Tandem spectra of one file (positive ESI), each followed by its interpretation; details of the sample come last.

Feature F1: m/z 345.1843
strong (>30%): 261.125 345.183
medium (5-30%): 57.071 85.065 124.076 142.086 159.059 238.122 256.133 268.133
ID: Small ions: 142.086 C7H12NO2+, 124.076 C7H10NO+, 85.065 C5H9O+. Formula: undetermined. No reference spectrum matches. Observed at 3.8 min.

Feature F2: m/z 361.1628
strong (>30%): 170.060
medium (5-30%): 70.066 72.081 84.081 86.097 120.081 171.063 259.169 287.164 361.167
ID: Losses from the precursor: C2H2O3 to 287.164. Small ions: 120.081 C8H10N+, 86.097 C5H12N+, 84.081 C5H10N+, 72.081 C4H10N+, 70.066 C4H8N+. Formula: undetermined. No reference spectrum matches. Observed at 3.3 min.

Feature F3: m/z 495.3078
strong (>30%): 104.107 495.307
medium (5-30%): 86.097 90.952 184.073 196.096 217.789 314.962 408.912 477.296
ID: Small ions: 104.107 C5H14NO+, 86.097 C5H12N+. Formula: undetermined. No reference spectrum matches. Observed at 6.4 min.

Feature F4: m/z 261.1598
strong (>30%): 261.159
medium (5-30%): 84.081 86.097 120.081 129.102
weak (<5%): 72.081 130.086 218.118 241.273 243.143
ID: Best ion formula, uncertain: C15H21N2O2+. Confidence 0.50. Observed at 3.0 min.
Assigned peaks: 261.159 C15H21N2O2+ (precursor); 218.118 C13H16NO2+ (C2H5N lost); 130.086 C6H12NO2+; 129.102 C6H13N2O+; 120.081 C8H10N+; 86.097 C5H12N+; 84.081 C5H10N+; 72.081 C4H10N+

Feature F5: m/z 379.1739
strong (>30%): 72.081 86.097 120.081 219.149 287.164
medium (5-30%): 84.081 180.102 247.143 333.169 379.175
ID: Losses from the precursor: CH2O2 to 333.169. Small ions: 120.081 C8H10N+, 86.097 C5H12N+, 84.081 C5H10N+, 72.081 C4H10N+. Formula: undetermined. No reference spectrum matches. Observed at 3.2 min.

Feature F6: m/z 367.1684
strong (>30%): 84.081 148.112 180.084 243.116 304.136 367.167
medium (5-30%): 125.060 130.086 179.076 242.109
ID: Small ions: 148.112 C10H14N+, 130.086 C6H12NO2+, 125.060 C7H9O2+, 84.081 C5H10N+. Candidate ion formulas, none certain: C18H27N2O4S+ (94% of fragment height). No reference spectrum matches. Observed at 3.3 min.

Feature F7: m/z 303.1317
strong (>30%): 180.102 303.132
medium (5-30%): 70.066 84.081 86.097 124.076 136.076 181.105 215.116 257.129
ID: Small ions: 136.076 C8H10NO+, 124.076 C7H10NO+, 86.097 C5H12N+, 84.081 C5H10N+, 70.066 C4H8N+. Formula: undetermined. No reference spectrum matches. Observed at 3.3 min.

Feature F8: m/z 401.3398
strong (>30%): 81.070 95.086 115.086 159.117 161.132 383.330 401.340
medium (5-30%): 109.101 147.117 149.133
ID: Losses from the precursor: H2O to 383.330. Small ions: 159.117 C12H15+, 149.133 C11H17+, 147.117 C11H15+, 115.086 C5H11N2O+, 109.101 C8H13+, 95.086 C7H11+, 81.070 C6H9+. Formula: undetermined. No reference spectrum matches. Observed at 5.7 min.

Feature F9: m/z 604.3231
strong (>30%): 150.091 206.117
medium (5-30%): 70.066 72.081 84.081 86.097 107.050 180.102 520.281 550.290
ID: Best ion formula, uncertain: C31H46N3O9+. Confidence 0.59. Observed at 2.7 min.
Ranked candidates for C31H45N3O9 [M+H]+: O=C(CCc1ccc(O)cc1)NCCCN(CCCCNCC(=O)C(O)C(O)C(O)CO)C(=O)CCc1ccc(O)cc1 (in silico) (0.14); other (0.86)
Assigned peaks: 550.290 C31H40N3O6+ (3 H2O lost); 520.281 C30H38N3O5+ (CH8O4 lost); 206.117 C12H16NO2+; 180.102 C10H14NO2+; 150.091 C9H12NO+; 107.050 C7H7O+; 86.097 C5H12N+; 84.081 C5H10N+; 72.081 C4H10N+; 70.066 C4H8N+

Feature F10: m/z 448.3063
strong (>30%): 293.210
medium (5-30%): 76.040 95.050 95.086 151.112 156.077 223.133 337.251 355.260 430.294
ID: C26H42NO5+; most likely C26H41NO5 as [M+H]+. No structure assigned. A better scan would help confirm this. Confidence 0.79. Observed at 4.2 min.
Ranked candidates for C26H41NO5 [M+H]+: 7-oxo-glycolithocholate, CC(CCC(=O)NCC(=O)O)C1CCC2C3C(=O)CC4CC(O)CCC4(C)C3CCC12C (0.13); other (0.87)
Assigned peaks: 430.294 C26H40NO4+ (H2O lost); 293.210 C18H29O3+; 223.133 C13H19O3+; 151.112 C10H15O+; 95.086 C7H11+; 95.050 C6H7O+; 76.040 C2H6NO2+

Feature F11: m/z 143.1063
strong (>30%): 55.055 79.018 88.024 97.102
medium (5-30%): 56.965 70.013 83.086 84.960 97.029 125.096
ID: C8H15O2+; most likely C8H14O2 as [M+H]+. No structure assigned. Much of the strong signal is not assigned to this ion. Observed at 6.5 min.

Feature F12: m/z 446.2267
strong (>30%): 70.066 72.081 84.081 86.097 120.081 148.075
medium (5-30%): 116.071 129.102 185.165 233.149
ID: Small ions: 129.102 C6H13N2O+, 120.081 C8H10N+, 116.071 C5H10NO2+, 86.097 C5H12N+, 84.081 C5H10N+, 72.081 C4H10N+, 70.066 C4H8N+. Formula: undetermined. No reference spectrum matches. Observed at 2.9 min.

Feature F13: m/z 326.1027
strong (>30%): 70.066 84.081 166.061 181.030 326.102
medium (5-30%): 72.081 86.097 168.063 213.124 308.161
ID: Small ions: 86.097 C5H12N+, 84.081 C5H10N+, 72.081 C4H10N+, 70.066 C4H8N+. Formula: undetermined. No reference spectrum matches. Observed at 0.8 min.

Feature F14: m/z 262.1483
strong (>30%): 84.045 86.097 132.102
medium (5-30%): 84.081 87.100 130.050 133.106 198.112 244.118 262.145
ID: Small ions: 132.102 C6H14NO2+, 130.050 C5H8NO3+, 86.097 C5H12N+, 84.081 C5H10N+, 84.045 C4H6NO+. Formula: undetermined. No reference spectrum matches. Observed at 1.1 min.

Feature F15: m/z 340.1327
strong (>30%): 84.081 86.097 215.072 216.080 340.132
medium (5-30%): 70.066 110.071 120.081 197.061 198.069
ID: Small ions: 120.081 C8H10N+, 110.071 C5H8N3+, 86.097 C5H12N+, 84.081 C5H10N+, 70.066 C4H8N+. Candidate ion formulas, none certain: C15H22N3O4S+ (100% of fragment height). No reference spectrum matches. Observed at 2.6 min.

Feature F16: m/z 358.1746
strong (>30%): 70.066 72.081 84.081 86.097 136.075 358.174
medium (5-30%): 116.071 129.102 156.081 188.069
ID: Best ion formula, uncertain: C17H25N3NaO4+. Confidence 0.64. Observed at 2.5 min.
Assigned peaks: 358.174 C17H25N3NaO4+ (precursor); 188.069 C9H11NNaO2+; 156.081 C11H10N+; 136.075 C8H10NO+; 129.102 C6H13N2O+; 116.071 C5H10NO2+; 86.097 C5H12N+; 84.081 C5H10N+; 72.081 C4H10N+; 70.066 C4H8N+

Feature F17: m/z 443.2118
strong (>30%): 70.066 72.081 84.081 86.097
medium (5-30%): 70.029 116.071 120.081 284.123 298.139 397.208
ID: Losses from the precursor: CH2O2 to 397.208. Small ions: 120.081 C8H10N+, 116.071 C5H10NO2+, 86.097 C5H12N+, 84.081 C5H10N+, 72.081 C4H10N+, 70.066 C4H8N+. Formula: undetermined. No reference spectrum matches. Observed at 3.1 min.

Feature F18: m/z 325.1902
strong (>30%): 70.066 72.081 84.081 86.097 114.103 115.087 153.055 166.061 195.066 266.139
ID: Small ions: 115.087 C5H11N2O+, 114.103 C5H12N3+, 86.097 C5H12N+, 84.081 C5H10N+, 72.081 C4H10N+, 70.066 C4H8N+. Formula: undetermined. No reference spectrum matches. Observed at 0.8 min.

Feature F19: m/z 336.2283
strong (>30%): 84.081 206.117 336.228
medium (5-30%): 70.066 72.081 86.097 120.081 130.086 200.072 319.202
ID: C18H30N3O3+; most likely C18H29N3O3 as [M+H]+. No structure assigned. Confidence 0.75. Observed at 2.1 min.
Ranked candidates for C18H29N3O3 [M+H]+: CC(=O)NCCCCNCCCNC(=O)CCc1ccc(O)cc1 (in silico) (0.15); CC(=O)NCCCNCCCCNC(=O)CCc1ccc(O)cc1 (in silico) (0.03); other (0.82)
Assigned peaks: 336.228 C18H30N3O3+ (precursor); 319.202 C18H27N2O3+ (NH3 lost); 206.117 C12H16NO2+; 130.086 C6H12NO2+; 120.081 C8H10N+; 86.097 C5H12N+; 84.081 C5H10N+; 72.081 C4H10N+; 70.066 C4H8N+

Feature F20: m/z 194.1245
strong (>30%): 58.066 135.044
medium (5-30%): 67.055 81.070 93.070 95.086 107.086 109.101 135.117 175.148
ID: Formula: undetermined. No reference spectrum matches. Observed at 6.3 min.

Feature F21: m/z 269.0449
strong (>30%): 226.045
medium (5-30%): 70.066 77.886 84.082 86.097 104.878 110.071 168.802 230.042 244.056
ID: Small ions: 110.071 C5H8N3+, 86.097 C5H12N+, 70.066 C4H8N+. Formula: undetermined. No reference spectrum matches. Observed at 1.6 min.

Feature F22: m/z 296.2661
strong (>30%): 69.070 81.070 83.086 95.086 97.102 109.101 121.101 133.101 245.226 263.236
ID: Likely the lipid FA 18:2 methyl ester (C19H34O2, [M+H]+). The selected precursor is its M+1 isotope peak. Confidence 0.75. Observed at 6.3 min.

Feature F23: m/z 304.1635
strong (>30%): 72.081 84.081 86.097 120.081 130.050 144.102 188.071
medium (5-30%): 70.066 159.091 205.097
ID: [M+H]+ of C16H21N3O3; a weak lead is Val-trp, CC(C)C(N)C(=O)NC(Cc1c[nH]c2ccccc12)C(=O)O or something close to it. Confidence 0.63. Observed at 2.3 min.
Ranked candidates for C16H21N3O3 [M+H]+: Val-trp, CC(C)C(N)C(=O)NC(Cc1c[nH]c2ccccc12)C(=O)O (0.48); 2-(2-aminopentanoylamino)-3-(1H-indol-3-yl)propanoic acid, CCCC(N)C(=O)NC(Cc1c[nH]c2ccccc12)C(=O)O (0.10); other (0.42)
Assigned peaks: 205.097 C11H13N2O2+ (C5H9NO lost); 188.071 C11H10NO2+; 159.091 C10H11N2+; 144.102 C7H14NO2+; 130.050 C5H8NO3+; 120.081 C8H10N+; 86.097 C5H12N+; 84.081 C5H10N+; 72.081 C4H10N+; 70.066 C4H8N+

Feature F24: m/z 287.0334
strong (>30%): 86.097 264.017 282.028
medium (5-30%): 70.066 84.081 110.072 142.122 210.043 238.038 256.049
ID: Small ions: 86.097 C5H12N+, 84.081 C5H10N+, 70.066 C4H8N+. Formula: undetermined. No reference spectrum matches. Observed at 1.5 min.

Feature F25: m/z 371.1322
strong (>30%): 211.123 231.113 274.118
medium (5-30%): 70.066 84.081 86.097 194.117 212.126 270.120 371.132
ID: Small ions: 86.097 C5H12N+, 84.081 C5H10N+. Formula: undetermined. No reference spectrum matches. Observed at 3.5 min.

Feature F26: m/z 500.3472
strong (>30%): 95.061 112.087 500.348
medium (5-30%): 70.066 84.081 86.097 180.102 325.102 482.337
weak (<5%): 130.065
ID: C29H46N3O4+; most likely C29H45N3O4 as [M+H]+. No structure assigned. Confidence 0.79. Observed at 3.8 min.
Ranked candidates for C29H45N3O4 [M+H]+: CC(CCC(=O)NCCc1cnc[nH]1)C1CCC2C3C(=O)C(O)C4CC(O)CCC4(C)C3CCC12C (in silico) (0.13); other (0.87)
Assigned peaks: 500.348 C29H46N3O4+ (precursor); 482.337 C29H44N3O3+ (H2O lost); 180.102 C10H14NO2+; 130.065 C9H8N+; 112.087 C5H10N3+; 95.061 C5H7N2+; 86.097 C5H12N+; 84.081 C5H10N+; 70.066 C4H8N+

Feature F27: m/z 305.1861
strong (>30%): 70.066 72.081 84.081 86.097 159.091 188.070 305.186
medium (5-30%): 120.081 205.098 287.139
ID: Small ions: 120.081 C8H10N+, 86.097 C5H12N+, 84.081 C5H10N+, 72.081 C4H10N+, 70.066 C4H8N+. Candidate ion formulas, none certain: C17H25N2O3+ (71% of fragment height). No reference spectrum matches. Observed at 2.3 min.

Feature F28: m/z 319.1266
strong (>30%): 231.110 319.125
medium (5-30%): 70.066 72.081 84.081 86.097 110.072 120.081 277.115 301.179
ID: C14H20N2NaO5+; most likely C14H20N2O5 as [M+Na]+. No structure assigned. Another ion of the same compound would help confirm this. Confidence 0.76. Observed at 3.2 min.
Assigned peaks: 319.125 C14H20N2NaO5+ (precursor); 277.115 C12H18N2NaO4+ (C2H2O lost); 120.081 C8H10N+; 86.097 C5H12N+; 84.081 C5H10N+; 72.081 C4H10N+; 70.066 C4H8N+

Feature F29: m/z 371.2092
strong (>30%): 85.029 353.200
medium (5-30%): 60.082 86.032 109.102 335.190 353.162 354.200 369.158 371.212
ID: Losses from the precursor: H2O to 353.200, 2 H2O to 335.190. Small ions: 85.029 C4H5O2+. Candidate ion formulas, none certain: C18H32N2O4P+ (42% of fragment height); C19H32ClN2O3+ (42% of fragment height). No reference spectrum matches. Observed at 5.7 min.

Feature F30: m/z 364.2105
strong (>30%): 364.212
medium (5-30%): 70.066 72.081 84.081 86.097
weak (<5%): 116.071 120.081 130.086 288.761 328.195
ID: Small ions: 120.081 C8H10N+, 116.071 C5H10NO2+, 86.097 C5H12N+, 84.081 C5H10N+, 72.081 C4H10N+, 70.066 C4H8N+. Candidate ion formulas, none certain: C20H30NO5+ (67% of fragment height). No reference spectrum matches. Observed at 2.9 min.

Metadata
Organism or sample type: Rattus norvegicus
MS platform: Q Exactive
Sample metadata: method: C18 reverse phase, positive mode, Q Exactive; latitude and longitude as deposited: 42.06 N, 87.67 W; extract: methanol-water methanol-water (1:1); time: time point 1; material: feces; treatment: control diet; strain: Sprague Dawley
Data set: ONR Primary - Stool and Plasma
